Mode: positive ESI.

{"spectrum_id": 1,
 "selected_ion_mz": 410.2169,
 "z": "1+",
 "msms": {"107.0856": [38, "C8H11+"],"119.0857": [40, "C9H11+"],"133.1012": [42, "C10H13+"],"211.1128": [36, "C15H15O+"],"215.1071": [38, "C14H15O2+"],"229.1227": [47, "C15H17O2+"],"243.1020": 39,"243.1384": [60, "C16H19O2+"],"257.1172": 52,"257.1537": [48, "C17H21O2+"],"267.1390": [40, "C18H19O2+"],"271.1331": 44,"271.1693": [38, "C18H23O2+"],"285.1124": 64,"285.1487": [68, "C18H21O3+"],"289.1437": [37, "C17H21O4+"],"299.1643": [65, "C19H23O3+"],"303.1227": 59,"303.1590": [53, "C18H23O4+"],"313.1438": [51, "C19H21O4+ (C2H11NO3 lost)"],"317.1384": [67, "C18H21O5+ (C3H11NO2 lost)"],"317.1752": [90, "C19H25O4+ (C2H7NO3 lost)"],"327.1594": [44, "C20H23O4+ (CH9NO3 lost)"],"331.1912": [37, "C20H27O4+ (CH5NO3 lost)"],"335.1486": [53, "C18H23O6+ (C3H9NO lost)"],"335.1860": [53, "C19H27O5+ (C2H5NO2 lost)"],"345.1326": 52,"345.1702": [100, "C20H25O5+ (CH7NO2 lost)"],"349.2018": [45, "C20H29O5+ (CH3NO2 lost)"],"359.1857": 43,"363.1432": 94,"363.1810": [81, "C20H27O6+ (CH5NO lost)"],"377.1581": 50,"377.1962": 99,"395.1687": 47,"395.2072": 63}}
ID: Best ion formula, uncertain: C21H32NO7+. This ion alone may not settle the call. (p = 0.84). tR 8.6 min.

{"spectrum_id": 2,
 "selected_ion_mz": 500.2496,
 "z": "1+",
 "msms": {"81.0701": [49, "C6H9+"],"93.0699": [53, "C7H9+"],"95.0493": [61, "C6H7O+"],"95.0857": [58, "C7H11+"],"97.0648": [45, "C6H9O+"],"105.0699": [54, "C8H9+"],"107.0856": [60, "C8H11+"],"109.0648": [62, "C7H9O+"],"119.0855": [60, "C9H11+"],"121.1013": [48, "C9H13+"],"123.0803": [49, "C8H11O+"],"133.1012": [66, "C10H13+"],"135.0805": [54, "C9H11O+"],"155.0704": [46, "C8H11O3+"],"161.0964": [48, "C11H13O+"],"165.0915": [47, "C10H13O2+"],"167.0705": [50, "C9H11O3+"],"173.0963": [47, "C12H13O+"],"203.1062": [47, "C13H15O2+"],"215.1076": [45, "C14H15O2+"],"313.1436": 72,"327.1595": 47,"331.1545": 49,"341.1391": 56,"345.1333": 46,"345.1705": 54,"355.1546": [61, "C21H23O5+"],"359.1492": 53,"373.1649": [84, "C21H25O6+"],"387.1813": [53, "C22H27O6+"],"391.1793": 45,"401.1572": 59,"405.1953": 70,"433.1877": 100,"451.2065": 69,"465.2164": 51}}
ID: Ion C24H38NO10+, likely [M+NH4]+ of C24H34O10; structure open. (p = 0.96). tR 8.4 min.

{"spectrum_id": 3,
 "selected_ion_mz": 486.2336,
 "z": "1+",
 "msms": {"83.0493": [44, "C5H7O+"],"93.0699": [48, "C7H9+"],"95.0492": [46, "C6H7O+"],"107.0856": [53, "C8H11+"],"109.0648": [56, "C7H9O+"],"119.0856": [44, "C9H11+"],"123.0805": [49, "C8H11O+"],"133.1012": [46, "C10H13+"],"135.0806": [47, "C9H11O+"],"149.0964": [44, "C10H13O+"],"161.0961": [43, "C11H13O+"],"181.0862": [47, "C10H13O3+"],"215.1071": [44, "C14H15O2+"],"229.1231": [42, "C15H17O2+"],"243.1024": [42, "C15H15O3+"],"253.1246": 43,"257.1179": [47, "C16H17O3+"],"271.1330": 57,"285.1125": 44,"299.1282": 71,"303.1228": 43,"313.1439": 56,"317.1389": 58,"327.1227": 62,"331.1544": 58,"341.1384": [63, "C20H21O5+"],"345.1336": 49,"359.1491": [98, "C20H23O6+"],"373.1641": [47, "C21H25O6+"],"377.1596": [71, "C20H25O7+"],"387.1403": 56,"391.1751": [85, "C21H27O7+ (C2H9NO3 lost)"],"405.1493": 51,"419.1652": 91,"437.1824": 100,"451.1895": 55}}
ID: Ion C23H36NO10+, likely [M+NH4]+ of C23H32O10; structure open. (p = 0.96). tR 8.4 min.

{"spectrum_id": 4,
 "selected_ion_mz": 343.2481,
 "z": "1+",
 "msms": {"79.0544": 2,"81.0701": [10, "C6H9+"],"83.0494": 2,"83.0857": 3,"85.0649": 3,"93.0699": 4,"95.0856": [8, "C7H11+"],"97.1013": 2,"99.0805": [9, "C6H11O+"],"99.1169": 4,"101.0598": 3,"105.0699": 3,"107.0856": [4, "C8H11+"],"109.1012": [6, "C8H13+"],"119.0856": 4,"121.1012": [5, "C9H13+"],"123.1167": 3,"133.1013": 4,"135.1170": 3,"145.1016": 3,"145.1224": [6, "C8H17O2+"],"147.1168": 3,"157.0133": 3,"157.1013": 3,"159.1168": 2,"171.1167": 3,"187.1332": 2,"197.1329": 2,"243.1957": [100, "C14H27O3+"],"261.2072": 2,"293.2266": 3,"298.2284": 4,"311.1643": 3,"311.2008": 3,"325.2159": 3,"325.2561": 3}}
ID: Best ion formula, uncertain: C19H35O5+. (p = 0.83). tR 10.7 min.

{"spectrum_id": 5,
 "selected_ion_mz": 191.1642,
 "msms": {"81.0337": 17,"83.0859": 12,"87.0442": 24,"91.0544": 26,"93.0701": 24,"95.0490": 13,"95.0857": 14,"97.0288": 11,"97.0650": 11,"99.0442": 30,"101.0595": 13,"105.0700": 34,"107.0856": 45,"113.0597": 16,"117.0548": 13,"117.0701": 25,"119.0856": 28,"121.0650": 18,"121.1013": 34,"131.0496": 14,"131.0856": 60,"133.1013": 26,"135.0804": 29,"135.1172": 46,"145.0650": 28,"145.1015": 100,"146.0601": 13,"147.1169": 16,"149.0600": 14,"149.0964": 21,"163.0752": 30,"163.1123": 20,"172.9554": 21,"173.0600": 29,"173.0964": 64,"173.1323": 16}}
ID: Best ion formula, uncertain: C10H23O3+. This scan alone may not settle the call. tR 14.8 min.

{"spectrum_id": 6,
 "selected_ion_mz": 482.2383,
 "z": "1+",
 "msms": {"81.0702": [59, "C6H9+"],"87.0443": [54, "C4H7O2+"],"93.0700": [63, "C7H9+"],"95.0493": [72, "C6H7O+"],"95.0857": [56, "C7H11+"],"99.0442": [60, "C5H7O2+"],"105.0700": [54, "C8H9+"],"107.0857": [61, "C8H11+"],"109.0649": [57, "C7H9O+"],"109.1013": [47, "C8H13+"],"119.0858": [67, "C9H11+"],"121.1011": [51, "C9H13+"],"123.0804": [47, "C8H11O+"],"131.0856": [46, "C10H11+"],"133.1013": [70, "C10H13+"],"135.0807": [53, "C9H11O+"],"157.1014": [49, "C12H13+"],"159.0806": [49, "C11H11O+"],"161.0964": [52, "C11H13O+"],"165.0910": [46, "C10H13O2+"],"173.0962": [50, "C12H13O+"],"267.1380": 51,"309.1487": 55,"313.1437": 48,"327.1593": 54,"341.1755": [47, "C21H25O4+"],"345.1703": [48, "C20H25O5+"],"355.1544": [82, "C21H23O5+"],"369.1692": [63, "C22H25O5+"],"373.1653": [55, "C21H25O6+"],"387.1803": [82, "C22H27O6+ (C2H9NO3 lost)"],"415.1726": 99,"432.3473": 60,"433.1893": 100,"447.1942": 80,"465.2135": [68, "C24H33O9+ (NH3 lost)"]}}
ID: Ion C24H36NO9+, likely [M+NH4]+ of C24H32O9; structure open. (p = 0.95). tR 8.4 min.

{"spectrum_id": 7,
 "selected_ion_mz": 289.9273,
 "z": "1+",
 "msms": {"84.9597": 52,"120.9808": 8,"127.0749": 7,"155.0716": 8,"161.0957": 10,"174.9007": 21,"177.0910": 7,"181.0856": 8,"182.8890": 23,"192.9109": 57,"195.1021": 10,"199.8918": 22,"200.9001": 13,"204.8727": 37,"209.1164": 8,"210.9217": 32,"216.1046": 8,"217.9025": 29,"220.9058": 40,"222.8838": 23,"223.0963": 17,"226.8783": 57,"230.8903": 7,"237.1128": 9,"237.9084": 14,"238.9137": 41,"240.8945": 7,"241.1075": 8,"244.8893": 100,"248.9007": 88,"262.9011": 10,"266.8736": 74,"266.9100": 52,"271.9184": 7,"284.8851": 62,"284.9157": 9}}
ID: Reads as inorganic or metal-containing ion. (p = 0.80). tR 13.2 min.

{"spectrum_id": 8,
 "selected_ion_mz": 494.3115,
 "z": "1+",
 "msms": {"81.0714": 7,"84.0460": 14,"91.0558": 5,"93.0715": 8,"95.0507": 7,"95.0871": 9,"101.0614": 7,"105.0716": 7,"107.0872": 8,"109.0666": 8,"109.1029": 7,"111.0458": 6,"116.0724": 31,"119.0873": 9,"121.1031": 7,"123.0824": 6,"124.0760": [8, "C7H10NO+"],"125.0616": 6,"133.1032": 9,"135.0823": 7,"145.1013": [7, "C11H13+"],"147.0806": [6, "C10H11O+"],"149.0963": [6, "C10H13O+"],"156.1022": [9, "C8H14NO2+"],"157.1034": 6,"159.1170": [8, "C12H15+"],"161.0962": [5, "C11H13O+"],"171.1168": [6, "C13H15+"],"175.1118": [5, "C12H15O+"],"199.1122": [6, "C14H15O+"],"248.1650": [15, "C15H22NO2+"],"399.1771": 6,"445.1821": 9,"459.2453": 8,"476.3017": [86, "C27H42NO6+ (H2O lost)"],"494.3121": [100, "C27H44NO7+ (precursor)"]}}
ID: The ion is C27H44NO7+. This scan alone may not settle the call. (p = 0.98). tR 9.0 min.

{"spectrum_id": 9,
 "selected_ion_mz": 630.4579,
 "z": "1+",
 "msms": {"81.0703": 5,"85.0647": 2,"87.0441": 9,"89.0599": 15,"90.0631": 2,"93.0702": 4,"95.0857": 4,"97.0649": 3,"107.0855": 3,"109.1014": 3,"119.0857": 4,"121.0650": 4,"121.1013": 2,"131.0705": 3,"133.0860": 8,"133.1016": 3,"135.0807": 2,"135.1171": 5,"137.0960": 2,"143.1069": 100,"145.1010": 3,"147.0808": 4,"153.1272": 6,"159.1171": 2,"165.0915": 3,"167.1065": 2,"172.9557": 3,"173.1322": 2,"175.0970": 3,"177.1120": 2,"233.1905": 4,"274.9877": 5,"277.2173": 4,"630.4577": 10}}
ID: Tentative formulas, best first: C34H64NO9+, score 0.70. If C34H64NO9+: main product ions: 277.2173 C18H29O2+, 233.1905 C16H25O+, 153.1272 C10H17O+, 143.1069 C8H15O2+, 135.1171 C10H15+, 121.0650 C8H9O+, 87.0441 C4H7O2+, 81.0703 C6H9+. tR 11.3 min.

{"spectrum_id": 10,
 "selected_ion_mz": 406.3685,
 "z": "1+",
 "msms": {"89.0600": 3,"91.0543": 3,"93.0700": [19, "C7H9+"],"95.0857": [9, "C7H11+"],"107.0857": 3,"109.1014": 2,"110.0966": [74, "C7H12N+"],"125.0963": [100, "C8H13O+"],"135.1169": [15, "C10H15+"],"142.1227": [9, "C8H16NO+"],"171.0937": 10,"227.1563": 2,"374.3426": [9, "C25H44NO+ (CH4O lost)"]}}
ID: Ion C26H48NO2+, likely [M+H]+ of C26H47NO2; structure open. (p = 0.85). tR 12.1 min.

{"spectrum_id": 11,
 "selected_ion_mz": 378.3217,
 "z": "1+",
 "msms": {"81.0702": 3,"83.0858": 3,"85.1014": 3,"87.0443": [100, "C4H7O2+"],"89.0599": 5,"93.0700": [7, "C7H9+"],"95.0857": 4,"97.1010": 2,"115.1119": [10, "C7H15O+"],"117.0545": [4, "C5H9O3+"],"133.1012": [5, "C10H13+"],"135.1172": 3,"151.1120": [4, "C10H15O+"],"157.1015": 2,"168.1382": 2,"179.0914": 2,"199.1484": [10, "C15H19+"],"199.1693": [5, "C12H23O2+"],"213.1850": 8,"215.1642": 3,"228.2327": [5, "C14H30NO+"],"329.2686": 3,"337.2561": 13,"360.2675": 2,"378.3169": 15}}
ID: Best ion formula, uncertain: C20H44NO5+. This scan alone may not settle the call. (p = 0.73). tR 11.3 min.
Structure candidates for C20H40O5 [M+NH4]+, most likely first: methyl 2-[2-(2-tridecoxyethoxy)ethoxy]acetate, CCCCCCCCCCCCCOCCOCCOCC(=O)OC: 0.20; none of these: 0.80

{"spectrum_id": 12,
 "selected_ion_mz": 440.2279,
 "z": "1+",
 "msms": {"81.0702": [31, "C6H9+"],"93.0700": [31, "C7H9+"],"95.0857": [36, "C7H11+"],"107.0856": [41, "C8H11+"],"109.0649": [29, "C7H9O+"],"109.1013": [30, "C8H13+"],"119.0857": [33, "C9H11+"],"121.1013": [35, "C9H13+"],"123.0807": [29, "C8H11O+"],"133.1013": [35, "C10H13+"],"159.1171": [29, "C12H15+"],"211.1129": [32, "C15H15O+"],"215.1072": [32, "C14H15O2+"],"229.1230": [29, "C15H17O2+"],"243.1385": [32, "C16H19O2+"],"253.1239": 37,"267.1382": 28,"271.1332": 39,"285.1492": 52,"299.1283": 35,"299.1647": [29, "C19H23O3+"],"303.1595": [29, "C18H23O4+"],"313.1439": [62, "C19H21O4+"],"317.1754": [34, "C19H25O4+"],"327.1599": [40, "C20H23O4+"],"331.1545": [62, "C19H23O5+"],"341.1388": [34, "C20H21O5+ (C2H13NO3 lost)"],"345.1700": [76, "C20H25O5+ (C2H9NO3 lost)"],"359.1492": [43, "C20H23O6+ (C2H11NO2 lost)"],"363.1806": [42, "C20H27O6+ (C2H7NO2 lost)"],"373.1646": [65, "C21H25O6+ (CH9NO2 lost)"],"377.1970": [31, "C21H29O6+ (CH5NO2 lost)"],"391.1749": [100, "C21H27O7+ (CH7NO lost)"],"405.1859": 62,"405.2298": 31,"423.2022": [43, "C22H31O8+ (NH3 lost)"]}}
ID: Ion C22H34NO8+, likely [M+NH4]+ of C22H30O8; structure open. This scan alone may not settle the call. (p = 0.93). tR 9.1 min.

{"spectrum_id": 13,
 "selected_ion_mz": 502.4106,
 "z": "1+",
 "msms": {"81.0701": [86, "C6H9+"],"83.0858": [37, "C6H11+"],"85.0650": [31, "C5H9O+"],"93.0701": [30, "C7H9+"],"95.0856": [100, "C7H11+"],"97.1014": [44, "C7H13+"],"107.0854": [26, "C8H11+"],"109.1013": [68, "C8H13+"],"111.1169": [49, "C8H15+"],"113.0597": [32, "C6H9O2+"],"119.0855": [21, "C9H11+"],"121.1012": [26, "C9H13+"],"123.1171": [31, "C9H15+"],"127.0756": [32, "C7H11O2+"],"133.1016": [25, "C10H13+"],"135.1169": [23, "C10H15+"],"137.1327": [35, "C10H17+"],"145.0861": [20, "C7H13O3+"],"147.1170": [28, "C11H15+"],"159.1020": [20, "C8H15O3+"],"159.1170": [19, "C12H15+"],"161.1328": [26, "C12H17+"],"175.1481": [25, "C13H19+"],"185.1329": [39, "C14H17+"],"203.1436": [63, "C14H19O+"],"220.1699": [30, "C14H22NO+"],"221.1537": [43, "C14H21O2+"],"235.2062": [22, "C16H27O+"],"243.1958": [58, "C14H27O3+"],"245.2266": [45, "C18H29+"],"263.2374": [61, "C18H31O+"],"267.1961": [47, "C16H27O3+"],"281.2113": 34,"281.2423": 35,"299.2586": [87, "C18H35O3+"],"313.2733": [28, "C19H37O3+"]}}
ID: The ion is C28H56NO6+. This scan alone may not settle the call. (p = 0.92). tR 12.3 min.

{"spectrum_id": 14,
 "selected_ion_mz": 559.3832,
 "msms": {"87.0443": [15, "C4H7O2+"],"89.0599": [100, "C4H9O2+"],"89.1075": 3,"91.0544": 3,"93.0700": [5, "C7H9+"],"95.0493": 3,"107.0705": 2,"107.0858": 3,"119.0495": 2,"119.0857": 4,"121.0650": [36, "C8H9O+"],"121.1010": 2,"131.0703": [4, "C6H11O3+"],"133.0861": [67, "C6H13O3+"],"135.0805": [4, "C9H11O+"],"147.0807": [16, "C10H11O+"],"149.0963": [6, "C10H13O+"],"159.1165": 2,"163.1118": 4,"165.0912": [24, "C10H13O2+"],"167.1069": 3,"175.0968": 2,"177.1127": [14, "C8H17O4+"],"177.1275": 2,"191.1066": 4,"209.1174": [8, "C12H17O3+"],"233.1904": [29, "C16H25O+"],"235.1331": 2,"259.2062": 3,"277.2167": [38, "C18H29O2+"],"321.2430": [4, "C20H33O3+"],"447.2603": 4}}
ID: [M+H]+ of C30H54O9; best candidate, uncertain: Anapoe-X-114, CC(C)(C)CC(C)(C)c1ccc(OCCOCCOCCOCCOCCOCCOCCOCCO)cc1. (p = 0.68). tR 10.5 min.
Structure candidates for C30H54O9 [M+H]+, most likely first: Anapoe-X-114, CC(C)(C)CC(C)(C)c1ccc(OCCOCCOCCOCCOCCOCCOCCOCCO)cc1: 0.68; none of these: 0.32

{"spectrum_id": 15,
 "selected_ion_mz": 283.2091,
 "msms": {"77.0057": [2, "C2H5OS+"],"79.0546": [1, "C6H7+"],"81.0701": [11, "C6H9+"],"83.0857": [3, "C6H11+"],"91.0210": [1, "C3H7OS+"],"93.0697": [4, "C7H9+"],"95.0855": [11, "C7H11+"],"97.1013": [3, "C7H13+"],"99.0441": 1,"105.0373": [1, "C4H9OS+"],"107.0856": [3, "C8H11+"],"109.1012": [7, "C8H13+"],"111.1168": [2, "C8H15+"],"121.1012": [5, "C9H13+"],"123.1169": [6, "C9H15+"],"133.1011": [2, "C10H13+"],"135.1166": [5, "C10H15+"],"137.0962": [2, "C9H13O+"],"137.1325": [5, "C10H17+"],"147.1167": [1, "C11H15+"],"149.1326": [4, "C11H17+"],"151.1478": [2, "C11H19+"],"155.1068": 2,"159.0816": 1,"163.0752": 2,"163.1482": [2, "C12H19+"],"173.0980": 1,"173.1322": 1,"177.0921": 1,"177.1636": [2, "C13H21+"],"191.1799": [1, "C14H23+ (C3H8OS lost)"],"199.1134": 1,"201.1297": 2,"205.1237": 1,"233.2257": [3, "C17H29+ (H2OS lost)"],"283.2090": [100, "C17H31OS+ (precursor)"]}}
ID: Best ion formula, uncertain: C17H31OS+. (p = 0.61). tR 12.8 min.

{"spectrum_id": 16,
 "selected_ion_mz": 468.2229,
 "msms": {"81.0702": [44, "C6H9+"],"93.0700": [43, "C7H9+"],"95.0492": [42, "C6H7O+"],"95.0857": [43, "C7H11+"],"105.0700": [42, "C8H9+"],"107.0857": [46, "C8H11+"],"109.0648": [45, "C7H9O+"],"119.0856": [43, "C9H11+"],"133.1013": [45, "C10H13+"],"135.0806": [50, "C9H11O+"],"145.1017": [44, "C11H13+"],"157.1013": [45, "C12H13+"],"181.1016": [60, "C14H13+"],"189.0913": [42, "C12H13O2+"],"199.1120": [68, "C14H15O+"],"227.1074": [100, "C15H15O2+"],"245.1172": [82, "C15H17O3+"],"295.1335": 43,"313.1437": 57,"331.1546": [44, "C19H23O5+"],"341.1385": [63, "C20H21O5+"],"341.1757": [52, "C21H25O4+"],"355.1540": [42, "C21H23O5+"],"355.1914": [59, "C22H27O4+"],"359.1491": [46, "C20H23O6+"],"373.1645": [77, "C21H25O6+ (C2H9NO3 lost)"],"373.2025": 47,"383.1861": 44,"391.1734": 45,"401.1579": 54,"401.1973": 68,"415.2147": 51,"419.1650": 81,"433.1809": 53,"433.2323": 86,"451.1899": 50}}
ID: Best ion formula, uncertain: C23H34NO9+. (p = 0.57). tR 8.5 min.
Structure candidates for C23H30O9 [M+NH4]+, most likely first: 6-O-Methacryloyltrilobolide, C=C(C)C(=O)OC1C2C(=C)C(=O)OC2C(OC(C)=O)C2(C)C(OC(C)=O)CCC(C)(O)C12: 0.27; none of these: 0.73

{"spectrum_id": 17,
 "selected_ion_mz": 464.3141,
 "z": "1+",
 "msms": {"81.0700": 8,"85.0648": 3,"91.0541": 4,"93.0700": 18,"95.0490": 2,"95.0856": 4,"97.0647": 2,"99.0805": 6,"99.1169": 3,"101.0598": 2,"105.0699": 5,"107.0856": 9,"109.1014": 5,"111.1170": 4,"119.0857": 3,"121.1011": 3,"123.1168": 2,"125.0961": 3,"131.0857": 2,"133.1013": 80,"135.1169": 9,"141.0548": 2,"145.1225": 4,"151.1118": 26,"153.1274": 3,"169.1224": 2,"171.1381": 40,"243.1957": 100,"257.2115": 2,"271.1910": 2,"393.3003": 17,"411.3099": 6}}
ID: Tentative formulas, best first: C23H47NO6P+, score 0.72. Top candidate: [M+H]+ of C23H46NO6P. If C23H47NO6P+: main product ions: 243.1957 C14H27O3+, 171.1381 C10H19O2+, 151.1118 C10H15O+, 145.1225 C8H17O2+, 135.1169 C10H15+, 133.1013 C10H13+, 109.1014 C8H13+, 107.0856 C8H11+, 105.0699 C8H9+, 99.0805 C6H11O+, 95.0856 C7H11+, 93.0700 C7H9+, 81.0700 C6H9+. tR 11.2 min.

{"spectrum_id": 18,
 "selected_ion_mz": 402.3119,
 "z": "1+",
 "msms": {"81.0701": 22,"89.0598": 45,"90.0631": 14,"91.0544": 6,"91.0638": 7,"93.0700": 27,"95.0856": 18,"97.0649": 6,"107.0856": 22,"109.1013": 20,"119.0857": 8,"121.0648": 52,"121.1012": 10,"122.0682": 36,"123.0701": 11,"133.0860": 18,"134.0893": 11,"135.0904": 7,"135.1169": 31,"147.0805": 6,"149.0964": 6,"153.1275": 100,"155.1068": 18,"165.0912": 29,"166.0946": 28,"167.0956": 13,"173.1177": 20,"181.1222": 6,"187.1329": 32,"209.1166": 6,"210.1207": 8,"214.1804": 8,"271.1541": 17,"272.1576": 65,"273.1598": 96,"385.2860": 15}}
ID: Precursor loses NH3 to 385.2860. Low-mass fragments fit 173.1177 C9H17O3+, 165.0912 C10H13O2+, 155.1068 C9H15O2+, 153.1275 C10H17O+, 149.0964 C10H13O+, 135.1169 C10H15+, 133.0860 C6H13O3+, 121.1012 C9H13+, 121.0648 C8H9O+, 119.0857 C9H11+, 109.1013 C8H13+, 107.0856 C8H11+, 97.0649 C6H9O+, 95.0856 C7H11+, 93.0700 C7H9+, 91.0544 C7H7+, 89.0598 C4H9O2+, 81.0701 C6H9+. tR 10.6 min.

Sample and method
Source given for the study: environmental samples
Instrument: Q Exactive
Study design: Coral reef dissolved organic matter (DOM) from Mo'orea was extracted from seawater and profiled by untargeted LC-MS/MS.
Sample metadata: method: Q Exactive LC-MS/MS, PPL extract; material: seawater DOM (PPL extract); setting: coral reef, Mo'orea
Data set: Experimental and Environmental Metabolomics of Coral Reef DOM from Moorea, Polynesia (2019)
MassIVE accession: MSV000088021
